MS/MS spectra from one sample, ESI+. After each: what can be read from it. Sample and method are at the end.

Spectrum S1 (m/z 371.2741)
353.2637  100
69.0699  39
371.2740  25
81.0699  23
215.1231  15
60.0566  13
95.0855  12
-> Losses from the precursor: H2O to 353.2637. Small ions: 95.0855 C7H11+, 81.0699 C6H9+, 69.0699 C5H9+.

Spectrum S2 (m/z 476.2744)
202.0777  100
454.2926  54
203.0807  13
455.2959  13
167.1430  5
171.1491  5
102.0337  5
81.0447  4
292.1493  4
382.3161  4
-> A weak lead: PE O-16:0, C21H44NO7P, [M+Na]+. This scan alone may not settle the call.
Fragment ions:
- m/z 102.0337 C7H4N+
- m/z 167.1430 C11H19O+

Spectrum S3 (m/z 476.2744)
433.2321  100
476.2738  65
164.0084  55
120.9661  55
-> Probably PE O-16:0, C21H44NO7P, as [M+Na]+.
Fragment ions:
- m/z 164.0084 C2H8NNaO4P+
- m/z 433.2321 C19H39NaO7P+ (loss of C2H5N)
- m/z 476.2738 C21H44NNaO7P+ (precursor)

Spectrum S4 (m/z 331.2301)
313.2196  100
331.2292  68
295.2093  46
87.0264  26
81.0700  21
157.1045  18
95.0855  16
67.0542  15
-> Ion C18H35O3S+, likely [M+H]+ of C18H34O3S; structure open.
Fragment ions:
- m/z 67.0542 C5H7+
- m/z 81.0700 C6H9+
- m/z 87.0264 C4H7S+
- m/z 95.0855 C7H11+
- m/z 157.1045 C9H17S+
- m/z 295.2093 C18H31OS+ (loss of 2 H2O)
- m/z 313.2196 C18H33O2S+ (loss of H2O)
- m/z 331.2292 C18H35O3S+ (precursor)
Chance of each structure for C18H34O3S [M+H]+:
- O=C(O)CCCCCCCC1CCC(CCCCCCO)S1 (in silico) 0.07
- 8-[3-[(2R)-2-hydroxyoctyl]thiiran-2-yl]octanoic acid, CCCCCCC(O)CC1SC1CCCCCCCC(=O)O 0.04
- not listed 0.89

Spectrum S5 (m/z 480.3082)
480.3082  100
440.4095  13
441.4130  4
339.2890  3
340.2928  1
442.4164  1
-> Ion formula probably C23H47NO7P+.

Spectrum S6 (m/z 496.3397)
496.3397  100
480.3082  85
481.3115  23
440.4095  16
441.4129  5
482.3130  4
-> Ion formula C24H51NO7P+; adduct and structure open. This scan alone may not settle the call.
Fragment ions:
- m/z 480.3082 C23H47NO7P+ (loss of CH4)
- m/z 496.3397 C24H51NO7P+ (precursor)

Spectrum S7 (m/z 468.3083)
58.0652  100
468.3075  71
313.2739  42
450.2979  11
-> Ion formula C22H47NO7P+; adduct and structure open. Likely class: Glycerophospholipids. This scan alone may not settle the call.
Fragment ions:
- m/z 58.0652 C3H8N+
- m/z 313.2739 C19H37O3+
- m/z 450.2979 C22H45NO6P+ (loss of H2O)
- m/z 468.3075 C22H47NO7P+ (precursor)

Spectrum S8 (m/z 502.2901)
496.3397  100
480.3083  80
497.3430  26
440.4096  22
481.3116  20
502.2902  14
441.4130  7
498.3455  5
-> Ion formula probably C23H46NNaO7P+. This scan alone may not settle the call. Much of the strong signal is not assigned to this ion.

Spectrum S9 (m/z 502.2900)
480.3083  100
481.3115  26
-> Ion formula C23H46NNaO7P+; adduct and structure open. This scan alone may not settle the call. Much of the strong signal is not assigned to this ion.

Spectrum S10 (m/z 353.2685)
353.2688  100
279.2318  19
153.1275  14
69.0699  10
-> Ion formula probably C21H37O4+.
Fragment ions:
- m/z 69.0699 C5H9+
- m/z 153.1275 C10H17O+
- m/z 279.2318 C18H31O2+ (loss of C3H6O2)
- m/z 353.2688 C21H37O4+ (precursor)

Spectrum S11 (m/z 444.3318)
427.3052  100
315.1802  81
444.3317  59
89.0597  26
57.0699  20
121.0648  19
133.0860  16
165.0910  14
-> Likely CC(C)(C)CC(C)(C)c1ccc(OCCOCCOCCOCCOCCO)cc1 (C24H42O6, [M+NH4]+). Likely class: Benzene and substituted derivatives.
Fragment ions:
- m/z 57.0699 C4H9+ (*C(C)(C)C)
- m/z 121.0648 C8H9O+
- m/z 165.0910 C10H13O2+
- m/z 315.1802 C16H27O6+ (*c1ccc(OCCOCCOCCOCCOCCO)cc1)
- m/z 427.3052 C24H43O6+ (loss of NH3)
- m/z 444.3317 C24H46NO6+ (precursor)
Chance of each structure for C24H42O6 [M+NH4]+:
- CC(C)(C)CC(C)(C)c1ccc(OCCOCCOCCOCCOCCO)cc1 0.75
- not listed 0.25

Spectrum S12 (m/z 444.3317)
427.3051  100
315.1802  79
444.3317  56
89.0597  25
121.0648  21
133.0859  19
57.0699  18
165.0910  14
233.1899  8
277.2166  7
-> Likely CC(C)(C)CC(C)(C)c1ccc(OCCOCCOCCOCCOCCO)cc1 (C24H42O6, [M+NH4]+). Likely class: Benzene and substituted derivatives.
Fragment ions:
- m/z 57.0699 C4H9+ (*C(C)(C)C)
- m/z 121.0648 C8H9O+
- m/z 165.0910 C10H13O2+
- m/z 233.1899 C16H25O+ (*CCOc1ccc(C(C)(C)CC(C)(C)C)cc1)
- m/z 315.1802 C16H27O6+ (*c1ccc(OCCOCCOCCOCCOCCO)cc1)
- m/z 427.3051 C24H43O6+ (loss of NH3)
- m/z 444.3317 C24H46NO6+ (precursor)
Chance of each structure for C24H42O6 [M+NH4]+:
- CC(C)(C)CC(C)(C)c1ccc(OCCOCCOCCOCCOCCO)cc1 0.73
- CCCCCC(C)(C)c1ccc(OCCOCCOCCOCCOCCO)cc1 0.05
- not listed 0.22

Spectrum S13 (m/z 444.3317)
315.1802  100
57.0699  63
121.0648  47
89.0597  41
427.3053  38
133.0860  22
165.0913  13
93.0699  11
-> Likely CC(C)(C)CC(C)(C)c1ccc(OCCOCCOCCOCCOCCO)cc1 (C24H42O6, [M+NH4]+). Likely class: Benzene and substituted derivatives.
Fragment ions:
- m/z 57.0699 C4H9+ (*C(C)(C)C)
- m/z 93.0699 C7H9+
- m/z 121.0648 C8H9O+
- m/z 165.0913 C10H13O2+
- m/z 315.1802 C16H27O6+ (*c1ccc(OCCOCCOCCOCCOCCO)cc1)
- m/z 427.3053 C24H43O6+ (loss of NH3)
Chance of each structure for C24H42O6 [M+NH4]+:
- CC(C)(C)CC(C)(C)c1ccc(OCCOCCOCCOCCOCCO)cc1 0.76
- not listed 0.24

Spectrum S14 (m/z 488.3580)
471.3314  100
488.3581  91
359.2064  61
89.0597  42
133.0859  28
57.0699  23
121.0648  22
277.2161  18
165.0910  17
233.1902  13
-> Likely CC(C)(C)CC(C)(C)c1ccc(OCCOCCOCCOCCOCCOCCO)cc1 (C26H46O7, [M+NH4]+). Likely class: Benzene and substituted derivatives.
Fragment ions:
- m/z 57.0699 C4H9+ (*C(C)(C)C)
- m/z 121.0648 C8H9O+
- m/z 165.0910 C10H13O2+
- m/z 233.1902 C16H25O+ (*CCOc1ccc(C(C)(C)CC(C)(C)C)cc1)
- m/z 359.2064 C18H31O7+ (*c1ccc(OCCOCCOCCOCCOCCOCCO)cc1)
- m/z 471.3314 C26H47O7+ (loss of NH3)
- m/z 488.3581 C26H50NO7+ (precursor)
Chance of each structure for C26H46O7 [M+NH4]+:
- CC(C)(C)CC(C)(C)c1ccc(OCCOCCOCCOCCOCCOCCO)cc1 0.77
- not listed 0.23

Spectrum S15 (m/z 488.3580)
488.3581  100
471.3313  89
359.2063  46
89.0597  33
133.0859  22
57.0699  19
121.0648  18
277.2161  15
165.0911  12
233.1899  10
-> Likely CC(C)(C)CC(C)(C)c1ccc(OCCOCCOCCOCCOCCOCCO)cc1 (C26H46O7, [M+NH4]+). Likely class: Benzene and substituted derivatives.
Fragment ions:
- m/z 57.0699 C4H9+ (*C(C)(C)C)
- m/z 121.0648 C8H9O+
- m/z 165.0911 C10H13O2+
- m/z 233.1899 C16H25O+ (*CCOc1ccc(C(C)(C)CC(C)(C)C)cc1)
- m/z 359.2063 C18H31O7+ (*c1ccc(OCCOCCOCCOCCOCCOCCO)cc1)
- m/z 471.3313 C26H47O7+ (loss of NH3)
- m/z 488.3581 C26H50NO7+ (precursor)
Chance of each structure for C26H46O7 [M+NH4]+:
- CC(C)(C)CC(C)(C)c1ccc(OCCOCCOCCOCCOCCOCCO)cc1 0.77
- not listed 0.23

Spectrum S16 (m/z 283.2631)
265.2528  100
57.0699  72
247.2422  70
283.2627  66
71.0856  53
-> Ion C18H35O2+, likely [M+H]+ of C18H34O2; structure open.
Fragment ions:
- m/z 57.0699 C4H9+
- m/z 71.0856 C5H11+
- m/z 247.2422 C18H31+ (loss of 2 H2O)
- m/z 265.2528 C18H33O+ (loss of H2O)
- m/z 283.2627 C18H35O2+ (precursor)

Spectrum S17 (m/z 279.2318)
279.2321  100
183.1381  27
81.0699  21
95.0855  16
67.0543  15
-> Ion C18H31O2+, likely [M+H]+ of C18H30O2; structure open.
Fragment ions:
- m/z 67.0543 C5H7+
- m/z 81.0699 C6H9+
- m/z 95.0855 C7H11+
- m/z 183.1381 C11H19O2+ (loss of C7H12)
- m/z 279.2321 C18H31O2+ (precursor)

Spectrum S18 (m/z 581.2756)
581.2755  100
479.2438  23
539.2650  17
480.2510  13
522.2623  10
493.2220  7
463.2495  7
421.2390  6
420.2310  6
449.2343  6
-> Tentative formulas, best first: C34H37N4O5+ (100% of fragment height). Losses from the precursor: C2H2O to 539.2650, C5H8O4 to 449.2343.

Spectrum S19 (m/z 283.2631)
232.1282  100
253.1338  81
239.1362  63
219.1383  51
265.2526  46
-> Ion formula probably C18H35O2+. Much of the strong signal is not assigned to this ion.

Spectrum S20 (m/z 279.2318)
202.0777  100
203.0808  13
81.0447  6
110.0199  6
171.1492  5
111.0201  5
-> Ion formula C18H31O2+; adduct and structure open. This scan alone may not settle the call. Much of the strong signal is not assigned to this ion.

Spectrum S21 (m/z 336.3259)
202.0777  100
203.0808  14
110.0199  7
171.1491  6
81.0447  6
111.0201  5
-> Ion formula C22H42NO+; adduct and structure open. This scan alone may not settle the call. Much of the strong signal is not assigned to this ion.

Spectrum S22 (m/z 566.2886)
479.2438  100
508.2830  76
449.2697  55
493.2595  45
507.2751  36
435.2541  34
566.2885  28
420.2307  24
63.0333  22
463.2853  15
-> Losses from the precursor: C6H10O4 to 420.2307.

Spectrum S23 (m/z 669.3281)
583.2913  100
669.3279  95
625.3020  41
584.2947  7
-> Tentative formulas, best first: C32H54NaO11S+ (93% of fragment height).

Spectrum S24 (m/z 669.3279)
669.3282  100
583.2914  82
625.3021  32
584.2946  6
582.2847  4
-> Tentative formulas, best first: C32H54NaO11S+ (94% of fragment height).

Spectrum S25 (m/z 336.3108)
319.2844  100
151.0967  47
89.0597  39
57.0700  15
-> [M+NH4]+ of C18H38O4; a weak lead is Triethylene Glycol Monododecyl Ether, CCCCCCCCCCCCOCCOCCOCCO or something close to it.
Fragment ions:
- m/z 57.0700 C4H9+
- m/z 151.0967 C6H15O4+
- m/z 319.2844 C18H39O4+ (loss of NH3)
Chance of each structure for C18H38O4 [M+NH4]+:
- Triethylene Glycol Monododecyl Ether, CCCCCCCCCCCCOCCOCCOCCO 0.65
- 2-[2-[2-(10-methylundecoxy)ethoxy]ethoxy]ethanol, CC(C)CCCCCCCCCOCCOCCOCCO 0.07
- 2-[2-[2-(3-methylundecoxy)ethoxy]ethoxy]ethanol, CCCCCCCCC(C)CCOCCOCCOCCO 0.04
- 2-[2-[2-(9-methylundecoxy)ethoxy]ethoxy]ethanol, CCC(C)CCCCCCCCOCCOCCOCCO 0.04
- not listed 0.20

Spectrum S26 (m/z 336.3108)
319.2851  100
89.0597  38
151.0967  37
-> [M+NH4]+ of C18H38O4; a weak lead is Triethylene Glycol Monododecyl Ether, CCCCCCCCCCCCOCCOCCOCCO or something close to it. Likely class: Organooxygen compounds.
Fragment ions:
- m/z 151.0967 C6H15O4+
- m/z 319.2851 C18H39O4+ (loss of NH3)
Chance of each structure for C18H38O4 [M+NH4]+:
- Triethylene Glycol Monododecyl Ether, CCCCCCCCCCCCOCCOCCOCCO 0.65
- 2-[2-[2-(10-methylundecoxy)ethoxy]ethoxy]ethanol, CC(C)CCCCCCCCCOCCOCCOCCO 0.07
- 2-[2-[2-(3-methylundecoxy)ethoxy]ethoxy]ethanol, CCCCCCCCC(C)CCOCCOCCOCCO 0.04
- 2-[2-[2-(9-methylundecoxy)ethoxy]ethoxy]ethanol, CCC(C)CCCCCCCCOCCOCCOCCO 0.04
- not listed 0.20

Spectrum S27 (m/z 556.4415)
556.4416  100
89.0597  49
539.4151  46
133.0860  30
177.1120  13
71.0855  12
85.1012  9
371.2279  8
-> [M+NH4]+ of C28H58O9; a weak lead is Octaethylene glycol monododecyl ether, CCCCCCCCCCCCOCCOCCOCCOCCOCCOCCOCCOCCO or something close to it. Likely class: Organooxygen compounds.
Fragment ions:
- m/z 71.0855 C5H11+
- m/z 85.1012 C6H13+
- m/z 89.0597 C4H9O2+
- m/z 133.0860 C6H13O3+
- m/z 177.1120 C8H17O4+
- m/z 371.2279 C16H35O9+
- m/z 539.4151 C28H59O9+ (loss of NH3)
- m/z 556.4416 C28H62NO9+ (precursor)
Chance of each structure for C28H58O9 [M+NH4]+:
- Octaethylene glycol monododecyl ether, CCCCCCCCCCCCOCCOCCOCCOCCOCCOCCOCCOCCO 0.65
- CC(C)CC(C)CC(CC(C)C)OCCOCCOCCOCCOCCOCCOCCOCCO 0.03
- not listed 0.32

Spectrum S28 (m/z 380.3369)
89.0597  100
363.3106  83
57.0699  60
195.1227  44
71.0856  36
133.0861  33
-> Likely 3,6,9,12-Tetraoxatetracosan-1-ol, CCCCCCCCCCCCOCCOCCOCCOCCO or a close isomer (C20H42O5, [M+NH4]+). Likely class: Organooxygen compounds.
Fragment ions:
- m/z 57.0699 C4H9+
- m/z 71.0856 C5H11+
- m/z 195.1227 C8H19O5+
- m/z 363.3106 C20H43O5+ (loss of NH3)
Chance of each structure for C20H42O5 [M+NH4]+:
- 3,6,9,12-Tetraoxatetracosan-1-ol, CCCCCCCCCCCCOCCOCCOCCOCCO 0.77
- 2-[2-[2-[2-(5-methylundecoxy)ethoxy]ethoxy]ethoxy]ethanol, CCCCCCC(C)CCCCOCCOCCOCCOCCO 0.05
- not listed 0.18

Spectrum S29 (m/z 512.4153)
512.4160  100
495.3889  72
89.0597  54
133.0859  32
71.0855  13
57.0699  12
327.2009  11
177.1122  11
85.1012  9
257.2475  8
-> [M+NH4]+ of C26H54O8; a weak lead is Dodecylheptaglycol, CCCCCCCCCCCCOCCOCCOCCOCCOCCOCCOCCO or something close to it. Likely class: Organooxygen compounds.
Fragment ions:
- m/z 57.0699 C4H9+
- m/z 71.0855 C5H11+
- m/z 85.1012 C6H13+
- m/z 89.0597 C4H9O2+
- m/z 133.0859 C6H13O3+
- m/z 177.1122 C8H17O4+
- m/z 257.2475 C16H33O2+
- m/z 327.2009 C14H31O8+
- m/z 495.3889 C26H55O8+ (loss of NH3)
- m/z 512.4160 C26H58NO8+ (precursor)
Chance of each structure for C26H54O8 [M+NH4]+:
- Dodecylheptaglycol, CCCCCCCCCCCCOCCOCCOCCOCCOCCOCCOCCO 0.67
- not listed 0.33

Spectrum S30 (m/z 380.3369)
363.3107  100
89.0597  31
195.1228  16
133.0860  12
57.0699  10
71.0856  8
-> Likely 3,6,9,12-Tetraoxatetracosan-1-ol, CCCCCCCCCCCCOCCOCCOCCOCCO or a close isomer (C20H42O5, [M+NH4]+). Likely class: Organooxygen compounds.
Fragment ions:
- m/z 57.0699 C4H9+
- m/z 71.0856 C5H11+
- m/z 195.1228 C8H19O5+
- m/z 363.3107 C20H43O5+ (loss of NH3)
Chance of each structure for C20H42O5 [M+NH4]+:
- 3,6,9,12-Tetraoxatetracosan-1-ol, CCCCCCCCCCCCOCCOCCOCCOCCO 0.77
- 2-[2-[2-[2-(9-methylundecoxy)ethoxy]ethoxy]ethoxy]ethanol, CCC(C)CCCCCCCCOCCOCCOCCOCCO 0.03
- 2-[2-[2-[2-(10-methylundecoxy)ethoxy]ethoxy]ethoxy]ethanol, CC(C)CCCCCCCCCOCCOCCOCCOCCO 0.03
- not listed 0.17

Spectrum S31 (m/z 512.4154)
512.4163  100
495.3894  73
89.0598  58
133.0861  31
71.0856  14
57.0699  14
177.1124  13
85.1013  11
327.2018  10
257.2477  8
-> [M+NH4]+ of C26H54O8; a weak lead is Dodecylheptaglycol, CCCCCCCCCCCCOCCOCCOCCOCCOCCOCCOCCO or something close to it. Likely class: Organooxygen compounds.
Fragment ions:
- m/z 57.0699 C4H9+
- m/z 71.0856 C5H11+
- m/z 85.1013 C6H13+
- m/z 89.0598 C4H9O2+
- m/z 133.0861 C6H13O3+
- m/z 177.1124 C8H17O4+
- m/z 257.2477 C16H33O2+
- m/z 327.2018 C14H31O8+
- m/z 495.3894 C26H55O8+ (loss of NH3)
- m/z 512.4163 C26H58NO8+ (precursor)
Chance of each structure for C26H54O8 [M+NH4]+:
- Dodecylheptaglycol, CCCCCCCCCCCCOCCOCCOCCOCCOCCOCCOCCO 0.67
- not listed 0.33

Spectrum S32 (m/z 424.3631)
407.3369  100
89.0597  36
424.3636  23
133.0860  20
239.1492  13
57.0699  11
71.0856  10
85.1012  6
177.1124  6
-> Likely Laureth-5, CCCCCCCCCCCCOCCOCCOCCOCCOCCO or a close isomer (C22H46O6, [M+NH4]+).
Fragment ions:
- m/z 57.0699 C4H9+
- m/z 71.0856 C5H11+
- m/z 85.1012 C6H13+
- m/z 239.1492 C10H23O6+
- m/z 407.3369 C22H47O6+ (loss of NH3)
- m/z 424.3636 C22H50NO6+ (precursor)
Chance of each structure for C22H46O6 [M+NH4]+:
- Laureth-5, CCCCCCCCCCCCOCCOCCOCCOCCOCCO 0.75
- not listed 0.25

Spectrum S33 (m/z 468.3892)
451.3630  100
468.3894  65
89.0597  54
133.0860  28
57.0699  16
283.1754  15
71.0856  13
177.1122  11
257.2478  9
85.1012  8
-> [M+NH4]+ of C24H50O7; a weak lead is Hexaethylene glycol monododecyl ether, CCCCCCCCCCCCOCCOCCOCCOCCOCCOCCO or something close to it. Likely class: Organooxygen compounds.
Fragment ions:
- m/z 57.0699 C4H9+
- m/z 71.0856 C5H11+
- m/z 85.1012 C6H13+
- m/z 257.2478 C16H33O2+
- m/z 283.1754 C12H27O7+
- m/z 451.3630 C24H51O7+ (loss of NH3)
- m/z 468.3894 C24H54NO7+ (precursor)
Chance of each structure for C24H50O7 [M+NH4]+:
- Hexaethylene glycol monododecyl ether, CCCCCCCCCCCCOCCOCCOCCOCCOCCOCCO 0.66
- not listed 0.34

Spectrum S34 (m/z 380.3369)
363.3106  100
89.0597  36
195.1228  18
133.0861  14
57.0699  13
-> Likely 3,6,9,12-Tetraoxatetracosan-1-ol, CCCCCCCCCCCCOCCOCCOCCOCCO or a close isomer (C20H42O5, [M+NH4]+). Likely class: Organooxygen compounds.
Fragment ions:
- m/z 57.0699 C4H9+
- m/z 195.1228 C8H19O5+
- m/z 363.3106 C20H43O5+ (loss of NH3)
Chance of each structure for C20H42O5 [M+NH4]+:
- 3,6,9,12-Tetraoxatetracosan-1-ol, CCCCCCCCCCCCOCCOCCOCCOCCO 0.76
- 2-[2-[2-[2-(9-methylundecoxy)ethoxy]ethoxy]ethoxy]ethanol, CCC(C)CCCCCCCCOCCOCCOCCOCCO 0.03
- 2-[2-[2-[2-(10-methylundecoxy)ethoxy]ethoxy]ethoxy]ethanol, CC(C)CCCCCCCCCOCCOCCOCCOCCO 0.03
- not listed 0.18
